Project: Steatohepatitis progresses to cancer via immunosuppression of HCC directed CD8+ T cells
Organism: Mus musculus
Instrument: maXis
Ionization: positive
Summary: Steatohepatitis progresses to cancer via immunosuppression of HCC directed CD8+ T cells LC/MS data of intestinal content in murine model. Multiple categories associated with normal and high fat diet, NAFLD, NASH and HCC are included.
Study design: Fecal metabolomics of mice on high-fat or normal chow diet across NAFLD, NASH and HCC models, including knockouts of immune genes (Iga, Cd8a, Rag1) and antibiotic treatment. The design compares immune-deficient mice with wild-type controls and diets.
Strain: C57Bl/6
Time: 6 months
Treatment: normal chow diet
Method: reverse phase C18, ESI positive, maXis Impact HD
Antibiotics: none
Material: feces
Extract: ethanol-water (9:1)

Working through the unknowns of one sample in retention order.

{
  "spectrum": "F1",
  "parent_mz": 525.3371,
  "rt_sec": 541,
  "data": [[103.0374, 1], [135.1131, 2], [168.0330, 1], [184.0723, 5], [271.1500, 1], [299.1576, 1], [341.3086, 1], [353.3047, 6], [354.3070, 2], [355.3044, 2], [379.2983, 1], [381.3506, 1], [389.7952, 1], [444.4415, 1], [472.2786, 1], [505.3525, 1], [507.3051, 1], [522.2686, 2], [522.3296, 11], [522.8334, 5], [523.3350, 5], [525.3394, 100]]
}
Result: By mass alone: 103.0374 C4H7O3+.

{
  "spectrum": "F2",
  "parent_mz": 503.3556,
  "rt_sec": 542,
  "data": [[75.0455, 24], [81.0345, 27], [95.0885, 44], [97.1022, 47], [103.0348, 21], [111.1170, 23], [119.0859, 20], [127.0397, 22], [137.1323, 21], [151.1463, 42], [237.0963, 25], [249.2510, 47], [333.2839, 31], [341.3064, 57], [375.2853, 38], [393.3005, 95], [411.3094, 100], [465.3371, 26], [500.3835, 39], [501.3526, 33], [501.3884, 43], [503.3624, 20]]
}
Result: Neutral losses: C6H10O5 to 341.3064. By mass alone: 137.1323 C10H17+, 111.1170 C8H15+, 97.1022 C7H13+, 75.0455 C3H7O2+. Ranked ion formulas (unconfirmed): C27H51O8+ (66% of fragment height).

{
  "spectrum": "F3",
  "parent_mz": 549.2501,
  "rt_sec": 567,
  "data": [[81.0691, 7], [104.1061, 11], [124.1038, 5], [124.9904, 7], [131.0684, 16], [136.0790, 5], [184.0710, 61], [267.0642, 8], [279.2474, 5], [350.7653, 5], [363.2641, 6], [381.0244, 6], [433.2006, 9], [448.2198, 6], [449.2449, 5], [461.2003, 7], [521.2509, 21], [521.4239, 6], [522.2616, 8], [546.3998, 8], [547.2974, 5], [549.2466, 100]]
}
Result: Neutral losses: CO to 521.2509. By mass alone: 104.1061 C5H14NO+. Possible markers: 104.1061 (choline).

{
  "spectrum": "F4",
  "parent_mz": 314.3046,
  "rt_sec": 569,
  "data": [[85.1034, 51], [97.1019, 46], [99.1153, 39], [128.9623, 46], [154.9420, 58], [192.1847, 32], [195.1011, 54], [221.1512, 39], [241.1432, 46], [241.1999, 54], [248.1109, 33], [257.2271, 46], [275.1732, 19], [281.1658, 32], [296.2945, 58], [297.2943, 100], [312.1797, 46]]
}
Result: Ion formula probably C19H40NO2+.

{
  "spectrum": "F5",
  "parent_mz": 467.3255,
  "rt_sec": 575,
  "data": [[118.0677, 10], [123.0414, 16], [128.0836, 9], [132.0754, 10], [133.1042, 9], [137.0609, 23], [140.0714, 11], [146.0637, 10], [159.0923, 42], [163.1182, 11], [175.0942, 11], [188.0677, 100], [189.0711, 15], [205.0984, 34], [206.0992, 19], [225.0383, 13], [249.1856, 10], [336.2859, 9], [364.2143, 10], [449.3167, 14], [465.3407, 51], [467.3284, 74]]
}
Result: Probably FA 18:2 amide of tryptophan, C29H42N2O3, as [M+H]+. Confidence 0.75.
Annotated peaks: 137.0609 C8H9O2+; 140.0714 C7H10NO2+; 159.0923 C10H11N2+; 188.0677 C11H10NO2+; 249.1856 C16H25O2+; 336.2859 C21H38NO2+; 449.3167 C29H41N2O2+ (H2O lost); 467.3284 C29H43N2O3+ (precursor)

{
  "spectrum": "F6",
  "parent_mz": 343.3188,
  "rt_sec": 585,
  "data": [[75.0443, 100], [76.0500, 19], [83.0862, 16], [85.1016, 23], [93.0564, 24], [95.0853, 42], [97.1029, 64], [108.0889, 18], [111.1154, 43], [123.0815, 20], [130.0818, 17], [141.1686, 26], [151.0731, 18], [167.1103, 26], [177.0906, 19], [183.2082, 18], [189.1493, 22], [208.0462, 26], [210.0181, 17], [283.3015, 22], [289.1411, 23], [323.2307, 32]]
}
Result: Ion formula probably C21H43O3+.

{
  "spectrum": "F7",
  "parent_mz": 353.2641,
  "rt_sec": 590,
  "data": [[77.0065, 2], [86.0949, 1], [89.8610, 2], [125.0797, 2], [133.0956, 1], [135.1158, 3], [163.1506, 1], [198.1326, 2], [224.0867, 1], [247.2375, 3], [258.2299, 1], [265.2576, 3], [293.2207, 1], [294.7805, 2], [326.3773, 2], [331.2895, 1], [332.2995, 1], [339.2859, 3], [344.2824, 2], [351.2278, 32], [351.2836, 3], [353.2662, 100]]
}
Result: Ion formula probably C19H38NaO4+. This ion alone may not settle the call.

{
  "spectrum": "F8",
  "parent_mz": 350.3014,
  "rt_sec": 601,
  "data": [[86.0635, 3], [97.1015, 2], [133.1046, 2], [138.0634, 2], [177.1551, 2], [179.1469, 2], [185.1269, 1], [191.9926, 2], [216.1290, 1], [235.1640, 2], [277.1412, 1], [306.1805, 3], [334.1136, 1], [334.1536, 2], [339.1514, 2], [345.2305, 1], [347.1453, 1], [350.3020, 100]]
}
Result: Composition C20H41NNaO2+; not identified further. This ion alone may not settle the call.

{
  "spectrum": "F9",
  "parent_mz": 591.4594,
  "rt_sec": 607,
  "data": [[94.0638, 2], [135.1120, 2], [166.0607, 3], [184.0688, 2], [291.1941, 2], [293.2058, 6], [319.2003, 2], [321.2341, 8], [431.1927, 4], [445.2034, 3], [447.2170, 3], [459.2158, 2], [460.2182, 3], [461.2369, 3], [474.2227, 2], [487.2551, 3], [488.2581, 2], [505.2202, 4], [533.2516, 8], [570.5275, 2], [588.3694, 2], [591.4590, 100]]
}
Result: Ion formula probably C36H63O6+. A better scan would help confirm this.

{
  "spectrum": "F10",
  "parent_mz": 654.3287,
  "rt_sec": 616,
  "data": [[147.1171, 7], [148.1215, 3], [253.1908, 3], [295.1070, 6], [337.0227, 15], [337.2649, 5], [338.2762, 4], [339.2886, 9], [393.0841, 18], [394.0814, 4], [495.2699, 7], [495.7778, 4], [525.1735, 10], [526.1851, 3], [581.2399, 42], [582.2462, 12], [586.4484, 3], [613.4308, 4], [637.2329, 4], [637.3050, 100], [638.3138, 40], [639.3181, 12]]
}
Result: Ion formula probably C33H54NO8P2+. The call may need more than this one scan. Confidence 0.54.
Annotated peaks: 147.1171 C11H15+; 393.0841 C15H23O8P2+; 394.0814 C14H22NO8P2+; 525.1735 C25H35O8P2+; 581.2399 C29H43O8P2+ (C4H11N lost); 637.3050 C33H51O8P2+ (NH3 lost)
Chance of each structure for C33H50O8P2 [M+NH4]+: CC(C)(C)c1ccc(OP2(=O)OCC3(CO2)COP(=O)(Oc2ccc(C(C)(C)C)cc2C(C)(C)C)OC3)c(C(C)(C)C)c1 25%; something else 75%

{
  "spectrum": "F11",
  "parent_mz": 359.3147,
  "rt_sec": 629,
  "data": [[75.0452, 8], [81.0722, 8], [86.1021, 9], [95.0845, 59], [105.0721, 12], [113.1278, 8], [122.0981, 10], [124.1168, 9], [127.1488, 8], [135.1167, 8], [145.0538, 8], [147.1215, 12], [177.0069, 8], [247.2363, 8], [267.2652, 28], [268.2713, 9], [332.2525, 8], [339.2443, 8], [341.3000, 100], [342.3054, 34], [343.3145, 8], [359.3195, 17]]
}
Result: Tentatively the lipid MG 18:0 (C21H42O4, [M+H]+). Confidence 0.56.
Annotated peaks: 75.0452 C3H7O2+; 95.0845 C7H11+; 127.1488 C9H19+; 135.1167 C10H15+; 267.2652 C18H35O+ (C3H8O3 lost); 341.3000 C21H41O3+ (H2O lost)

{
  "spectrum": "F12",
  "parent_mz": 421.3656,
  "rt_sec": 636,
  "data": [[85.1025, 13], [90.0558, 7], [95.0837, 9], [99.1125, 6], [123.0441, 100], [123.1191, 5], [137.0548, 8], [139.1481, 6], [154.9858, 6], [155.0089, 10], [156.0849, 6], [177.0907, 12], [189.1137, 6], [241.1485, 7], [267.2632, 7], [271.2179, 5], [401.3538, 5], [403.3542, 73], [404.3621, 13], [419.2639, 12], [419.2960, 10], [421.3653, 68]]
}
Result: Ion formula probably C27H49O3+. Confidence 0.83.
Annotated peaks: 85.1025 C6H13+; 95.0837 C7H11+; 123.0441 C7H7O2+; 139.1481 C10H19+; 177.0907 C11H13O2+; 403.3542 C27H47O2+ (H2O lost); 421.3653 C27H49O3+ (precursor)

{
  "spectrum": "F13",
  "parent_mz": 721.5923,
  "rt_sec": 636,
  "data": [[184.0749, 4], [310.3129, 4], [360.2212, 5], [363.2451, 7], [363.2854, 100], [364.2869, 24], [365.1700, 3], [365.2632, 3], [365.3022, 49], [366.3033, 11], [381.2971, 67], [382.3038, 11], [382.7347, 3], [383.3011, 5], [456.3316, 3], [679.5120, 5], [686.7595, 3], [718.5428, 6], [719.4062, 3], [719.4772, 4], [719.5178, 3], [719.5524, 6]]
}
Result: Ion formula probably C44H81O7+. A better scan would help confirm this. Confidence 0.81.
Annotated peaks: 363.2854 C23H39O3+; 365.3022 C23H41O3+; 381.2971 C23H41O4+

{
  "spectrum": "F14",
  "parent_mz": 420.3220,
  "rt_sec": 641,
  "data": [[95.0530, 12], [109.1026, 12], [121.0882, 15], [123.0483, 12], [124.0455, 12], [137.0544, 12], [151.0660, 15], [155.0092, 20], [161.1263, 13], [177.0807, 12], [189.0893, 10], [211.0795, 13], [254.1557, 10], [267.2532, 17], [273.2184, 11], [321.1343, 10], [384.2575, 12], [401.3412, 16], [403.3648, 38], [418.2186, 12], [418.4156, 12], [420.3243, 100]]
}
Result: Ion formula probably C27H43NNaO+. This ion alone may not settle the call.

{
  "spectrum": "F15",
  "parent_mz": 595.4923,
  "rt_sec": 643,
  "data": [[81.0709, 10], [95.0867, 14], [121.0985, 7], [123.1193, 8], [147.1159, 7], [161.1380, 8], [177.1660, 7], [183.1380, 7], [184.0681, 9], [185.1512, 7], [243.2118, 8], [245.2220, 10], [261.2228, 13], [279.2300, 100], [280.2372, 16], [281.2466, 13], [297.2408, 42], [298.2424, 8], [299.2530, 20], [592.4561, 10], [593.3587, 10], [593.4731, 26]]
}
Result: Ion C36H67O6+, likely [M+H]+ of C36H66O6; structure open. Confidence 0.72.
Annotated peaks: 81.0709 C6H9+; 95.0867 C7H11+; 147.1159 C11H15+; 183.1380 C11H19O2+; 185.1512 C11H21O2+; 243.2118 C18H27+; 261.2228 C18H29O+; 279.2300 C18H31O2+; 281.2466 C18H33O2+; 297.2408 C18H33O3+; 299.2530 C18H35O3+
Chance of each structure for C36H66O6 [M+H]+: CCCCCCC(O)CC1OC1CCCCCCCC(=O)OC(CC=CCCCCCCCC(=O)O)CCCCCC 7%; something else 93%

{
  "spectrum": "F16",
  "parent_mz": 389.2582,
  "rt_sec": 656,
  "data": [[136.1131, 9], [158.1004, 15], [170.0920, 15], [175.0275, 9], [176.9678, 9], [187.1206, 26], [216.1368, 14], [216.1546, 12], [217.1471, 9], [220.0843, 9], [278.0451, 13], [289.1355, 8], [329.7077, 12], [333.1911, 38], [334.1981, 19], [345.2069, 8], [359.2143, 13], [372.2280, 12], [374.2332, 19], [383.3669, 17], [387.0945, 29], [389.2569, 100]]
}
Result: By mass alone: 136.1131 C9H14N+.

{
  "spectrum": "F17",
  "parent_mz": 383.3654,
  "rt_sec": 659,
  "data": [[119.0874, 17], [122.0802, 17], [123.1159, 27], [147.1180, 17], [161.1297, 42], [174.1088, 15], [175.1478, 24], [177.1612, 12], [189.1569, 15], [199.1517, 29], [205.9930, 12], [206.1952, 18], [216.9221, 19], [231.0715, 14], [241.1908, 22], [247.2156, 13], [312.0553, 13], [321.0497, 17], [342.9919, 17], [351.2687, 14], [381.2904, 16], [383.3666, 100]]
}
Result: Ion formula probably C28H47+. A better scan would help confirm this. Some main peaks are unassigned, so the spectrum may be mixed.

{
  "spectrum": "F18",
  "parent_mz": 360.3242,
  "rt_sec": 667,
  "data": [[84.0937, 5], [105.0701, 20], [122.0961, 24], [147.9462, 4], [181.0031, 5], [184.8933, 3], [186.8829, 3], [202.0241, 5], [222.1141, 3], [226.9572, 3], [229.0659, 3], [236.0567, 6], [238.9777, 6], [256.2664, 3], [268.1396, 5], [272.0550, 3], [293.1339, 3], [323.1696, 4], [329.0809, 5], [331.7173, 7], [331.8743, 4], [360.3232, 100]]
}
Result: Tentatively C16 0 N-Acyl 2-phenylethylamine, CCCCCCCCCCCCCCCC(=O)NCCc1ccccc1 or a related isomer (C24H41NO, [M+H]+).

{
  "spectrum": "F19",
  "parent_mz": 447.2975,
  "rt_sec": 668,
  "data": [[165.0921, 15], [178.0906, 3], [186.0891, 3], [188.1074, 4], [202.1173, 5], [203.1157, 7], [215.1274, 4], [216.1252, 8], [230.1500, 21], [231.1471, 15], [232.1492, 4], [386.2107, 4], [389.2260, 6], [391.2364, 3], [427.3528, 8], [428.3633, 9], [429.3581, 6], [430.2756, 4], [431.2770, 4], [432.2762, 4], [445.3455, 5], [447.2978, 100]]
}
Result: Neutral losses: C4H8 to 391.2364.

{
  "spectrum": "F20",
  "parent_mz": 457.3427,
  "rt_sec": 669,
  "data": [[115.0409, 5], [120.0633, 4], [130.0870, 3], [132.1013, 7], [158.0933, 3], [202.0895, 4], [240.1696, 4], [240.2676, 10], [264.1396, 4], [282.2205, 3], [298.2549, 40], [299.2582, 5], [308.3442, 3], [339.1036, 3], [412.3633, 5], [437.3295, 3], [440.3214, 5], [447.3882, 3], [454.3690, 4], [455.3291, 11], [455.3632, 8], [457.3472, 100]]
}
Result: By mass alone: 120.0633 C4H10NO3+.

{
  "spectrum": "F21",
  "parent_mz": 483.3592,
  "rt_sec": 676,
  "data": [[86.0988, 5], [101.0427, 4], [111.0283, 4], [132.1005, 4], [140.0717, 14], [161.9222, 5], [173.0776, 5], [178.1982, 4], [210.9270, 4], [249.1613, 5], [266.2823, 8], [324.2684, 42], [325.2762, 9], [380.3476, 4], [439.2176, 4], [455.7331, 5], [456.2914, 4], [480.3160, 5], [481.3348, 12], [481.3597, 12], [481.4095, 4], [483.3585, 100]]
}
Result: By mass alone: 140.0717 C7H10NO2+.

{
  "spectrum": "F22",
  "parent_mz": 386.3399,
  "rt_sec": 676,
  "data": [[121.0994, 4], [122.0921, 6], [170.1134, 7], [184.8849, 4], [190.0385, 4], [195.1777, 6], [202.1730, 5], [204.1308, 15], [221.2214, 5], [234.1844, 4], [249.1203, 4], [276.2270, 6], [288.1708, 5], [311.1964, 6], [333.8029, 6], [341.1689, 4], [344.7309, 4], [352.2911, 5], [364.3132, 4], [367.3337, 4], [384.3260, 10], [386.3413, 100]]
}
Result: Composition C26H44NO+; not identified further. A better scan would help confirm this.
